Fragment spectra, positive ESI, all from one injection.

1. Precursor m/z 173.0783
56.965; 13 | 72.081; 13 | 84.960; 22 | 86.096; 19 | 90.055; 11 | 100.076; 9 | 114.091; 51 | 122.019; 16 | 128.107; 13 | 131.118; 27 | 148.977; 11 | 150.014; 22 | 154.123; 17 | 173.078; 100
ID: Small ions: 100.076 C5H10NO+. RT = 90 s

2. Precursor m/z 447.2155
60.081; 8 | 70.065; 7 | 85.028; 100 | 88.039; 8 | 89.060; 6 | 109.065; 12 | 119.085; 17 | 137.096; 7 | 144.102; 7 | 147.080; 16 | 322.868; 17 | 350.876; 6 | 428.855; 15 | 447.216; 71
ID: Ranked ion formulas (unconfirmed): C20H35N2O7S+ (80% of fragment height). Small ions: 144.102 C7H14NO2+, 137.096 C9H13O+, 119.085 C9H11+, 109.065 C7H9O+, 89.060 C4H9O2+, 88.039 C3H6NO2+, 85.028 C4H5O2+, 70.065 C4H8N+, 60.081 C3H10N+. RT = 91 s

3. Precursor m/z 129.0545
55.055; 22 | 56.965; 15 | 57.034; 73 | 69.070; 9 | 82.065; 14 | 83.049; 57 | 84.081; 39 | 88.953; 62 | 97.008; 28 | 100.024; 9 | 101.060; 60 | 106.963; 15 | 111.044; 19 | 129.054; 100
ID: Neutral losses: H2O to 111.044, CO to 101.060, CH2O2 to 83.049, C2H2O3 to 55.055. Small ions: 111.044 C6H7O2+, 101.060 C5H9O2+, 83.049 C5H7O+, 69.070 C5H9+, 57.034 C3H5O+, 55.055 C4H7+. RT = 91 s

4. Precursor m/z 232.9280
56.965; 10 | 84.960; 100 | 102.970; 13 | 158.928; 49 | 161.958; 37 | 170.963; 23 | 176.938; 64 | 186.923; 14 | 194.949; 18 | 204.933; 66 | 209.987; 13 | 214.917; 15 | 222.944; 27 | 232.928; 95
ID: Reads as inorganic or metal-containing ion. Confidence 0.80. RT = 91 s

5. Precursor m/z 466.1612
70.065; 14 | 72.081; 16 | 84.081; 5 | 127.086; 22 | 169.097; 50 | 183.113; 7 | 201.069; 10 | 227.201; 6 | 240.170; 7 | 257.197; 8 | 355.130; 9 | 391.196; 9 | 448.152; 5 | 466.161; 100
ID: Ranked ion formulas (unconfirmed): C19H29N3NaO7S+ (90% of fragment height). Small ions: 169.097 C8H13N2O2+, 127.086 C6H11N2O+, 84.081 C5H10N+, 72.081 C4H10N+, 70.065 C4H8N+. RT = 91 s

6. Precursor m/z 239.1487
56.965; 4 | 84.960; 17 | 89.060; 100 [C4H9O2+] | 133.086; 38 | 152.071; 5 | 177.112; 4 | 195.123; 4 | 199.028; 4 | 216.054; 4 | 216.950; 7 | 217.038; 13 | 234.065; 5 | 234.961; 8 | 235.049; 3
ID: Likely pentaethylene glycol, OCCOCCOCCOCCOCCO (C10H22O6, [M+H]+). Likely class: Organooxygen compounds. Confidence 0.84. RT = 92 s.
Chance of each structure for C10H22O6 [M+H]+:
  84% pentaethylene glycol, OCCOCCOCCOCCOCCO
  16% other

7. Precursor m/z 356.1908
70.065; 13 | 73.029; 67 [C3H5O2+] | 87.044; 16 [C4H7O2+] | 89.060; 96 [C4H9O2+] | 90.976; 73 | 103.039; 100 [C4H7O3+] | 133.086; 59 | 175.087; 30 | 220.934; 58 | 260.934; 25 | 265.128; 47 [C11H21O7+ (C3H9NO2 lost)] | 297.143; 27 | 314.878; 31 | 340.151; 14
ID: [M+NH4]+ of C14H26O9; best candidate, uncertain: CCOC(=O)COCCOCCOCCOCCOCC(=O)O. Likely class: Carboxylic acids and derivatives. This scan alone may not settle the call. Confidence 0.64. RT = 92 s.
Chance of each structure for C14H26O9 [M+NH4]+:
  64% CCOC(=O)COCCOCCOCCOCCOCC(=O)O
  36% other

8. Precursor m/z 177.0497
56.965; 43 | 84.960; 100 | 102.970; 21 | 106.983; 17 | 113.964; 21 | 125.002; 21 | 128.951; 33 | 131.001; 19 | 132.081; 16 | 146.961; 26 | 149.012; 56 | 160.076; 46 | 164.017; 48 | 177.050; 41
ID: No annotation. RT = 92 s

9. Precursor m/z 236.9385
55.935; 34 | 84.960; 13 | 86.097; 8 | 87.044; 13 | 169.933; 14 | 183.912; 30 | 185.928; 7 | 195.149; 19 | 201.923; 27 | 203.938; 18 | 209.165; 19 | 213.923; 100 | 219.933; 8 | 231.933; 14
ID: Reads as inorganic or metal-containing ion. Confidence 0.80. RT = 93 s

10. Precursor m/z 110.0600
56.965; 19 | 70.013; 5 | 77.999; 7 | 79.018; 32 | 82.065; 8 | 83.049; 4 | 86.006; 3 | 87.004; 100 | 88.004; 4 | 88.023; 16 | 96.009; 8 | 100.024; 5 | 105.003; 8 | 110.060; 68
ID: The ion is C6H8NO+. May be an in-source fragment. Much of the strong signal is not assigned to this ion. RT = 93 s

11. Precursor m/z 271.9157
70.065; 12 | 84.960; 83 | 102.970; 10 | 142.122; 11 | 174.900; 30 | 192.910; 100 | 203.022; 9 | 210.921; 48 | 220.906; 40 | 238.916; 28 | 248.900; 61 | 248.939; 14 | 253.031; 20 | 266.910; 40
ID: Reads as inorganic or metal-containing ion. Confidence 0.80. RT = 93 s

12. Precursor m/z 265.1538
70.065; 3 | 72.081; 4 [C4H10N+] | 84.960; 5 | 86.097; 3 | 103.039; 5 [C4H7O3+] | 118.086; 3 | 120.081; 100 [C8H10N+] | 121.084; 4 | 122.071; 26 | 135.003; 4 | 144.048; 6 | 191.996; 3 | 247.143; 4 [C14H19N2O2+ (H2O lost)] | 265.153; 10 [C14H21N2O3+ precursor]
ID: Likely Phenylalanylvaline, CC(C)C(NC(=O)C(N)Cc1ccccc1)C(=O)O or a close isomer (C14H20N2O3, [M+H]+). Likely class: Carboxylic acids and derivatives. Confidence 0.87. RT = 94 s.
Chance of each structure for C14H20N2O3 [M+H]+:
  87% Phenylalanylvaline, CC(C)C(NC(=O)C(N)Cc1ccccc1)C(=O)O
  13% other

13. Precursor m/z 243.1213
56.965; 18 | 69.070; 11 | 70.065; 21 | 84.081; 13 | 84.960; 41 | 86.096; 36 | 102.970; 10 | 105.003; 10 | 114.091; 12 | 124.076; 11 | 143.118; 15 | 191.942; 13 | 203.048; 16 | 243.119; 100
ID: Small ions: 124.076 C7H10NO+, 114.091 C6H12NO+, 86.096 C5H12N+, 84.081 C5H10N+, 70.065 C4H8N+, 69.070 C5H9+. RT = 94 s

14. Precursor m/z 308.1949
84.081; 17 [C5H10N+] | 84.960; 4 | 86.060; 11 [C4H8NO+] | 86.096; 20 [C5H12N+] | 87.044; 4 [C4H7O2+] | 110.060; 4 [C6H8NO+] | 130.087; 13 [C6H12NO2+] | 177.050; 4 | 178.053; 6 | 199.027; 8 | 222.161; 6 [C12H20N3O+ (C2H7NaO2 lost)] | 260.919; 10 | 280.999; 4 | 308.195; 100 [C14H27N3NaO3+ precursor]
ID: Best ion formula, uncertain: C14H27N3NaO3+. Another ion of the same compound would help confirm this. Confidence 0.71. RT = 94 s

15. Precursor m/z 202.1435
56.965; 9 | 84.081; 7 [C5H10N+] | 84.960; 19 | 86.097; 14 [C5H12N+] | 95.049; 6 [C6H7O+] | 102.091; 9 [C5H12NO+] | 128.107; 6 [C7H14NO+ (C3H6O2 lost)] | 156.138; 9 [C9H18NO+ (CH2O2 lost)] | 156.175; 10 | 160.076; 5 | 175.028; 5 | 184.133; 100 [C10H18NO2+ (H2O lost)] | 184.970; 5 | 202.144; 11 [C10H20NO3+ precursor]
ID: Best ion formula, uncertain: C10H20NO3+. Confidence 0.88. RT = 95 s

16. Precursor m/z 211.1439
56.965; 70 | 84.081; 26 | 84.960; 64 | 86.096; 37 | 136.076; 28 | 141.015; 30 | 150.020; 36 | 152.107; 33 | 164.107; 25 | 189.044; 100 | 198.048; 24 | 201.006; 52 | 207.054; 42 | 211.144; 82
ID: Ion C11H19N2O2+, likely [M+NH4]+ of C11H15NO2; structure open. Much of the strong signal is not assigned to this ion. RT = 95 s

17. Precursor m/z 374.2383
57.034; 11 [C3H5O+] | 84.960; 5 | 87.044; 13 [C4H7O2+] | 89.060; 92 [C4H9O2+] | 101.060; 14 [C5H9O2+] | 133.086; 61 | 177.050; 100 | 177.112; 10 [C8H17O4+] | 236.878; 5 | 239.147; 5 | 260.937; 8 | 279.013; 11 | 307.007; 9 | 357.210; 23 [C15H33O9+ (NH3 lost)]
ID: Ion C15H36NO9+, likely [M+NH4]+ of C15H32O9; structure open. Likely class: Glycerolipids. This scan alone may not settle the call. Confidence 0.90. RT = 95 s.
Chance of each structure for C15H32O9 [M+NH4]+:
  29% 1,3-bis[2-[2-(2-hydroxyethoxy)ethoxy]ethoxy]propan-2-ol, OCCOCCOCCOCC(O)COCCOCCOCCO
  6% OCCOCCOCC(COCCOCCO)OCCOCCO
  4% OCCOCCOCCOCCOCCOCCOCC(O)CO
  61% other

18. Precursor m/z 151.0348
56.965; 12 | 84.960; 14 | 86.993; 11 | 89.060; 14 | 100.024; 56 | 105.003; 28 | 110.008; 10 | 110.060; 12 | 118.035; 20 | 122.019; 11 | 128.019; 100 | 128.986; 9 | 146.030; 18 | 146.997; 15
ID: Reads as magnesium adduct ion (MgC5H7N2O2+). This scan alone may not settle the call. Confidence 0.77. RT = 96 s

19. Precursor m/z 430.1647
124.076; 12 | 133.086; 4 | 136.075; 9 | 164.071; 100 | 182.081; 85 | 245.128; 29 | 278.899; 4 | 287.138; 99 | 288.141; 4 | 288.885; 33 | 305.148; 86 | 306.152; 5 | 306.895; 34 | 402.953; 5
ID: Small ions: 136.075 C8H10NO+, 124.076 C7H10NO+. RT = 96 s

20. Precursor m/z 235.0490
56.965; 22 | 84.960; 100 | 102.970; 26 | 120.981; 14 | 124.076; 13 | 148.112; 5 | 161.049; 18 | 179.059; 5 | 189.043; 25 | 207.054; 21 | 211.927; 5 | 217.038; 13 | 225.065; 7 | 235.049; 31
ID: Reads as calcium adduct ion (CaC7H15O6+). Confidence 0.77. RT = 96 s

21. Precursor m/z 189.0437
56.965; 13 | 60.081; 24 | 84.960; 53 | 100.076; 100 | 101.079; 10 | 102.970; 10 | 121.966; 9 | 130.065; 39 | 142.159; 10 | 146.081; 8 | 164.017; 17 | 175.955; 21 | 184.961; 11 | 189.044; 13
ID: Reads as calcium adduct ion (CaC6H13O4+). Confidence 0.57. RT = 97 s

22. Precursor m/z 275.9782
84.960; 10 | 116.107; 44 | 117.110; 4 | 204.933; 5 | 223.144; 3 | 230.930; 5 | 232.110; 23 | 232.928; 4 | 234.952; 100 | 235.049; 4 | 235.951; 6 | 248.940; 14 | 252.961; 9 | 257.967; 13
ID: Reads as inorganic or metal-containing ion. Confidence 0.80. RT = 97 s

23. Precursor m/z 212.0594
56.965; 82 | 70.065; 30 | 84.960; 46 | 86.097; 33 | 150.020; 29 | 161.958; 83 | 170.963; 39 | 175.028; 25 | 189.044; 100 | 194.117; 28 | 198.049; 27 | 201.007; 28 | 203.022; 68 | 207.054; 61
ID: Small ions: 86.097 C5H12N+, 70.065 C4H8N+. RT = 98 s

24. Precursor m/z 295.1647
84.960; 5 | 86.096; 15 [C5H12N+] | 91.054; 4 | 119.049; 5 [C8H7O+] | 121.065; 4 | 136.076; 100 [C8H10NO+] | 137.079; 3 | 148.112; 3 | 150.077; 20 | 248.940; 4 | 249.135; 3 | 254.909; 5 | 272.920; 3 | 295.164; 14 [C15H23N2O4+ precursor]
ID: Ion C15H23N2O4+, likely [M+H]+ of C15H22N2O4; structure open. Likely class: Carboxylic acids and derivatives. Confidence 0.97. RT = 98 s.
Chance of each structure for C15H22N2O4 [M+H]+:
  23% H-Tyr-Ile-OH, CCC(C)C(NC(=O)C(N)Cc1ccc(O)cc1)C(=O)O
  12% H-Tyr-Leu-OH, CC(C)CC(NC(=O)C(N)Cc1ccc(O)cc1)C(=O)O
  65% other

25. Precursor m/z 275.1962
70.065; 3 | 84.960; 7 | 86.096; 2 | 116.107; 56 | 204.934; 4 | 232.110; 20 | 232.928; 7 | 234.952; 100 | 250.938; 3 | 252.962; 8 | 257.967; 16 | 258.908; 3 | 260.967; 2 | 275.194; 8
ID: Ion C13H27N2O4+, likely [M+H]+ of C13H26N2O4; structure open. Much of the strong signal is not assigned to this ion. RT = 98 s

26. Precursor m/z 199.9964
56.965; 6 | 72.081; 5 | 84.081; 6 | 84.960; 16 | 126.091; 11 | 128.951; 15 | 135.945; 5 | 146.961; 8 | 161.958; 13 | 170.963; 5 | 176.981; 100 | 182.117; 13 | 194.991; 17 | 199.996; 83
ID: Reads as inorganic or metal-containing ion. Confidence 0.80. RT = 99 s

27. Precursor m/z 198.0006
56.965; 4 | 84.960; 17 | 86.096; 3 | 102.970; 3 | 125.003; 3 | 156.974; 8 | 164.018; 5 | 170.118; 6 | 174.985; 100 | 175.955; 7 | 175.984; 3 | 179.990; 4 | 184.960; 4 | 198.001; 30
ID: Reads as calcium adduct ion (CaC5H8N3OS+). Confidence 0.62. RT = 99 s

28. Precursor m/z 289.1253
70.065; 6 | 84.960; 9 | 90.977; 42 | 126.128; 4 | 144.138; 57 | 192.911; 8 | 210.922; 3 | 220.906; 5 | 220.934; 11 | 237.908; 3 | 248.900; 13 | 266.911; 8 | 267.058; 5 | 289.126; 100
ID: Small ions: 126.128 C8H16N+, 70.065 C4H8N+. RT = 99 s

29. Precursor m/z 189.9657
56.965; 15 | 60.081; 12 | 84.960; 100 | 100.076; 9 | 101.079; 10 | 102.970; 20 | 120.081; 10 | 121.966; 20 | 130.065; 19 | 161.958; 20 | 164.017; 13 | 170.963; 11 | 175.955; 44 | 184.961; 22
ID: Reads as inorganic or metal-containing ion. Confidence 0.80. RT = 100 s

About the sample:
Organism: Homo sapiens
Instrument: Q Exactive
Study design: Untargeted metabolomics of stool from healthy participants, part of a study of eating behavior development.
Sample: material: stool; extract: ethanol-water (9:1); method: C18 RP-UHPLC, Q Exactive, positive mode; clinical group: healthy
Study: SEED Group - Eating behavior development in infants
Keywords: Metabolomics
Accession: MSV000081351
